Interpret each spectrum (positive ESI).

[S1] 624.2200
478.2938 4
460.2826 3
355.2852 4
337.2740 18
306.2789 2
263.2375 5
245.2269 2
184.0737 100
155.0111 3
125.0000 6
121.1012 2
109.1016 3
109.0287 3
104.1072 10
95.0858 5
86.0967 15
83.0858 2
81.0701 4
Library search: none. Formula: undetermined. Small ions: 104.1072 C5H14NO+, 86.0967 C5H12N+. RT 9.8 min.

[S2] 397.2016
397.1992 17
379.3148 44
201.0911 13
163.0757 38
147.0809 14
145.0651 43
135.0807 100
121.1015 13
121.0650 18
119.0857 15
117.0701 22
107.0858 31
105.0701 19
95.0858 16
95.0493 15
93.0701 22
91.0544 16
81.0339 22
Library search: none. Formula: undetermined. Small ions: 135.0807 C9H11O+, 121.1015 C9H13+, 121.0650 C8H9O+, 119.0857 C9H11+, 117.0701 C9H9+, 107.0858 C8H11+, 105.0701 C8H9+, 95.0858 C7H11+, 95.0493 C6H7O+, 93.0701 C7H9+, 91.0544 C7H7+, 81.0339 C5H5O+. RT 9.9 min.

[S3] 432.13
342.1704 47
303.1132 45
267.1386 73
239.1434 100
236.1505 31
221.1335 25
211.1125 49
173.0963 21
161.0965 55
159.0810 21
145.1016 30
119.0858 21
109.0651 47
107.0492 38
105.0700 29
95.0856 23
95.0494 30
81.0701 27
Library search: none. Formula: undetermined. Small ions: 145.1016 C11H13+, 119.0858 C9H11+, 109.0651 C7H9O+, 107.0492 C7H7O+, 105.0700 C8H9+, 95.0856 C7H11+, 95.0494 C6H7O+, 81.0701 C6H9+. RT 9.5 min.

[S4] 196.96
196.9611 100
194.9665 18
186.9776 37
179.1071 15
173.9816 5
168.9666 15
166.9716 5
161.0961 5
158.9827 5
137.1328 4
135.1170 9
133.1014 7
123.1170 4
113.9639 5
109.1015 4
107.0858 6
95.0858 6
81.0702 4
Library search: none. Formula: undetermined. RT 9.4 min.

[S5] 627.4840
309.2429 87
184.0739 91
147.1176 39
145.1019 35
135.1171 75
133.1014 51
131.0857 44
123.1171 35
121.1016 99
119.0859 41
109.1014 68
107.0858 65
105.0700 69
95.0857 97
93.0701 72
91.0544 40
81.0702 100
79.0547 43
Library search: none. Formula: undetermined. Small ions: 147.1176 C11H15+, 145.1019 C11H13+, 135.1171 C10H15+, 133.1014 C10H13+, 131.0857 C10H11+, 123.1171 C9H15+, 121.1016 C9H13+, 119.0859 C9H11+, 109.1014 C8H13+, 107.0858 C8H11+, 105.0700 C8H9+, 95.0857 C7H11+, 93.0701 C7H9+, 91.0544 C7H7+, 81.0702 C6H9+, 79.0547 C6H7+. RT 9.5 min.

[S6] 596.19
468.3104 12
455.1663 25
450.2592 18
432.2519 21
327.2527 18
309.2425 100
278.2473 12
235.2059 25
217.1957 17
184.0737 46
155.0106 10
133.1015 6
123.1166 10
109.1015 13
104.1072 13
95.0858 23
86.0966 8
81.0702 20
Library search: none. Formula: undetermined. Small ions: 133.1015 C10H13+, 123.1166 C9H15+, 109.1015 C8H13+, 104.1072 C5H14NO+, 95.0858 C7H11+, 86.0966 C5H12N+, 81.0702 C6H9+. RT 9.3 min.

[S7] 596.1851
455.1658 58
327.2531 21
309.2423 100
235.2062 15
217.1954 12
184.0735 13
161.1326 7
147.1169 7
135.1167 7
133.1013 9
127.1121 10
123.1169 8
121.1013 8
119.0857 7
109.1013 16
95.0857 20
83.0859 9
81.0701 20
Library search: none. Formula: undetermined. Small ions: 161.1326 C12H17+, 147.1169 C11H15+, 135.1167 C10H15+, 133.1013 C10H13+, 127.1121 C8H15O+, 123.1169 C9H15+, 121.1013 C9H13+, 119.0857 C9H11+, 109.1013 C8H13+, 95.0857 C7H11+, 83.0859 C6H11+, 81.0701 C6H9+. RT 9.1 min.

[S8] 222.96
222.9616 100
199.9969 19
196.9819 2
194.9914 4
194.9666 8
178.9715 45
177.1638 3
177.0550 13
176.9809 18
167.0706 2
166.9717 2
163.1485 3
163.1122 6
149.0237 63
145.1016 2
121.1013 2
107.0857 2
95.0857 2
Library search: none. Formula: undetermined. RT 9.9 min.

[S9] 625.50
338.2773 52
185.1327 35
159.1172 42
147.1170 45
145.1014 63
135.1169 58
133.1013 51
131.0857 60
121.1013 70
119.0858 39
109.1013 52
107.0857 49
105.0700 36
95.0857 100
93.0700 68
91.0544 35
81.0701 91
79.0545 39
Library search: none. Formula: undetermined. Small ions: 159.1172 C12H15+, 147.1170 C11H15+, 145.1014 C11H13+, 135.1169 C10H15+, 133.1013 C10H13+, 131.0857 C10H11+, 121.1013 C9H13+, 119.0858 C9H11+, 109.1013 C8H13+, 107.0857 C8H11+, 105.0700 C8H9+, 95.0857 C7H11+, 93.0700 C7H9+, 91.0544 C7H7+, 81.0701 C6H9+, 79.0545 C6H7+. RT 9.7 min.

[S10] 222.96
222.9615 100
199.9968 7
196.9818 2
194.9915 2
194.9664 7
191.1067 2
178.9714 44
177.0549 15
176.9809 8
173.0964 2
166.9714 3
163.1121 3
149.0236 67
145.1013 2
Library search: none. Formula: undetermined. RT 9.4 min.

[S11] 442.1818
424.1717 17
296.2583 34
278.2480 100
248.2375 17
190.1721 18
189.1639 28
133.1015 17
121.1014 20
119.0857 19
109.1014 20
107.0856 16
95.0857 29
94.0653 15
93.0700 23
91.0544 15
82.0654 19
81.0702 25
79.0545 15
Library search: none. Formula: undetermined. Small ions: 133.1015 C10H13+, 121.1014 C9H13+, 119.0857 C9H11+, 109.1014 C8H13+, 107.0856 C8H11+, 95.0857 C7H11+, 94.0653 C6H8N+, 93.0700 C7H9+, 91.0544 C7H7+, 82.0654 C5H8N+, 81.0702 C6H9+, 79.0545 C6H7+. RT 9.2 min.

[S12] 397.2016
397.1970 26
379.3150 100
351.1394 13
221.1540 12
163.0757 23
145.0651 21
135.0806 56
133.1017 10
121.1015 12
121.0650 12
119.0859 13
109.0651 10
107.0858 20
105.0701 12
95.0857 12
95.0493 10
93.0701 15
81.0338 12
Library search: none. Formula: undetermined. Small ions: 135.0806 C9H11O+, 133.1017 C10H13+, 121.1015 C9H13+, 121.0650 C8H9O+, 119.0859 C9H11+, 109.0651 C7H9O+, 107.0858 C8H11+, 105.0701 C8H9+, 95.0857 C7H11+, 95.0493 C6H7O+, 93.0701 C7H9+, 81.0338 C5H5O+. RT 10.0 min.

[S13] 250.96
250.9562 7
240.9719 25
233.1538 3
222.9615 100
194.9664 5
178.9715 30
Likely inorganic or metal-containing ion. RT 9.3 min.

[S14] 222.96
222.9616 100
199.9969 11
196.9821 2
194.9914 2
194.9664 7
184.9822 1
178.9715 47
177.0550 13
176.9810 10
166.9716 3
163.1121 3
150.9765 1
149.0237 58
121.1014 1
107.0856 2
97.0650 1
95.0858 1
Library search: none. Formula: undetermined. RT 9.6 min.

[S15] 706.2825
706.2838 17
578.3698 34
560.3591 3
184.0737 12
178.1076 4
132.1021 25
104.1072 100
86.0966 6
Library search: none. Formula: undetermined. Small ions: 132.1021 C6H14NO2+, 104.1072 C5H14NO+, 86.0966 C5H12N+. RT 9.6 min.

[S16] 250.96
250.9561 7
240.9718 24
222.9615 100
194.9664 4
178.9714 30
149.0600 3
Likely inorganic or metal-containing ion. RT 9.1 min.

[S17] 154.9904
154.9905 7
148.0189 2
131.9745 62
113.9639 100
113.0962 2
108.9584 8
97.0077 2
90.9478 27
Reads as iron adduct ion (FeC4H7N2O+). RT 9.5 min.

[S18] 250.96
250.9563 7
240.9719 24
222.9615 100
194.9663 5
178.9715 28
Likely inorganic or metal-containing ion. RT 9.5 min.

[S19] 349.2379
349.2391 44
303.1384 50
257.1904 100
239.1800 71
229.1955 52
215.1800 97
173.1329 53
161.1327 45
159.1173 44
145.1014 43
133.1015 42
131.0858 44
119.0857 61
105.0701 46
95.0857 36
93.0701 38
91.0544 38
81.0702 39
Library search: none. Formula: undetermined. Small ions: 173.1329 C13H17+, 161.1327 C12H17+, 159.1173 C12H15+, 145.1014 C11H13+, 133.1015 C10H13+, 131.0858 C10H11+, 119.0857 C9H11+, 105.0701 C8H9+, 95.0857 C7H11+, 93.0701 C7H9+, 91.0544 C7H7+, 81.0702 C6H9+. RT 9.8 min.

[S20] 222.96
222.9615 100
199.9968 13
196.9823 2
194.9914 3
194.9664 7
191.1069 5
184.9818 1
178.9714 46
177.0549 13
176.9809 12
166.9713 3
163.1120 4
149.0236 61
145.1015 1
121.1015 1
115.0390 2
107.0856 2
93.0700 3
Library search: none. Formula: undetermined. RT 9.7 min.

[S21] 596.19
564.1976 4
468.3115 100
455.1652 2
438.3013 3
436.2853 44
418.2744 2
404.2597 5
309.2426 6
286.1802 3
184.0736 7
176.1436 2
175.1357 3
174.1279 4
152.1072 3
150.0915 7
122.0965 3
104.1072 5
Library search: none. Formula: undetermined. Small ions: 150.0915 C9H12NO+, 104.1072 C5H14NO+. RT 9.2 min.

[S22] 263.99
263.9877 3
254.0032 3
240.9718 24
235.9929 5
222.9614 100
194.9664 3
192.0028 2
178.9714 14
Likely inorganic or metal-containing ion. RT 9.0 min.

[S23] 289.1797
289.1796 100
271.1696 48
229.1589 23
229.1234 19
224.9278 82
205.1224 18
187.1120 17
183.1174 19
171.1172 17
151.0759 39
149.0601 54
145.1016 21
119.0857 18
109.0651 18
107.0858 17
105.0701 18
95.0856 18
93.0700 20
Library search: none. Formula: undetermined. Small ions: 171.1172 C13H15+, 151.0759 C9H11O2+, 145.1016 C11H13+, 119.0857 C9H11+, 109.0651 C7H9O+, 107.0858 C8H11+, 105.0701 C8H9+, 95.0856 C7H11+, 93.0700 C7H9+. RT 9.4 min.

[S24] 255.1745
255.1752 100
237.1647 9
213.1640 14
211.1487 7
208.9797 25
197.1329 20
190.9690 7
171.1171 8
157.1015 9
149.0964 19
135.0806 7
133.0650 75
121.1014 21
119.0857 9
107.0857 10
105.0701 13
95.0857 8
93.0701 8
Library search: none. Formula: undetermined. Small ions: 171.1171 C13H15+, 157.1015 C12H13+, 149.0964 C10H13O+, 135.0806 C9H11O+, 121.1014 C9H13+, 119.0857 C9H11+, 107.0857 C8H11+, 105.0701 C8H9+, 95.0857 C7H11+, 93.0701 C7H9+. RT 9.4 min.

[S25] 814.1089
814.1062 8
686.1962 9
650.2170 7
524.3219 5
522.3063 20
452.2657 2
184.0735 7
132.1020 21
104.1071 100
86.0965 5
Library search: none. Formula: undetermined. Small ions: 132.1020 C6H14NO2+, 104.1071 C5H14NO+, 86.0965 C5H12N+. RT 9.3 min.

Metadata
Study organism: Pseudonitzschia
MS platform: Q-Exactive
Extract: unfiltered
Material: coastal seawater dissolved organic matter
Setting: coastal seawater site
Project: Pseudonitzschia Metabolomes
Repository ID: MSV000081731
